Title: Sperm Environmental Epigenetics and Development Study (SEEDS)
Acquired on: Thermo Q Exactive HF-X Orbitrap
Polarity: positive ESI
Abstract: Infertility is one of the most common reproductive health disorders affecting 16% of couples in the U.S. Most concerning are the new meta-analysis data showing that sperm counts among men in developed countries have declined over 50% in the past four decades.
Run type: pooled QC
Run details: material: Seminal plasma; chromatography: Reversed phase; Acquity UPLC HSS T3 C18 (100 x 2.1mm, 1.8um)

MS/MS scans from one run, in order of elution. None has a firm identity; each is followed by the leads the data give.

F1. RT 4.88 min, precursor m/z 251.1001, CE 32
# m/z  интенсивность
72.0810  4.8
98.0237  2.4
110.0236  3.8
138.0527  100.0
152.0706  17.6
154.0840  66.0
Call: Likely formula C10H16N2O4 ([M+Na]+, ion C10H16N2NaO4+). A better scan would help confirm this. The spectrum may be mixed.
Fragment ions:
  72.0810 = C4H10N+
  138.0527 = C5H9NNaO2+
  152.0706 = C8H10NO2+
  154.0840 = C6H13NNaO2+

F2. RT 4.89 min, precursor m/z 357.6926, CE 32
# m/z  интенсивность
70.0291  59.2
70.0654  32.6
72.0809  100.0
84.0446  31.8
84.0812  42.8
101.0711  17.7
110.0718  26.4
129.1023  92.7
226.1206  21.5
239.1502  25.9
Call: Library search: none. No formula scored well. Low-mass fragments fit 129.1023 C6H13N2O+, 101.0711 C4H9N2O+, 84.0812 C5H10N+, 84.0446 C4H6NO+, 72.0809 C4H10N+, 70.0654 C4H8N+, 70.0291 C3H4NO+. Commonly read as 84.0812 (lysine or pipecolate immonium), 84.0446 (glutamate or glutamine fragment), 70.0654 (proline immonium), though other structures fit.

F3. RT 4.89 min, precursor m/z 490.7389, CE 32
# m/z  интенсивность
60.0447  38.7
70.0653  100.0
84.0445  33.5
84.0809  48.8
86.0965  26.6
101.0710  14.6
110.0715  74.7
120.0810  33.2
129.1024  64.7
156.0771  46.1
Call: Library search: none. No formula scored well. Low-mass fragments fit 156.0771 C6H10N3O2+, 129.1024 C6H13N2O+, 120.0810 C8H10N+, 110.0715 C5H8N3+, 101.0710 C4H9N2O+, 86.0965 C5H12N+, 84.0809 C5H10N+, 84.0445 C4H6NO+, 70.0653 C4H8N+, 60.0447 C2H6NO+. Commonly read as 120.0810 (phenylalanine immonium), 110.0715 (histidine immonium), 86.0965 (leucine or isoleucine immonium), though other structures fit. The spectrum may be mixed.
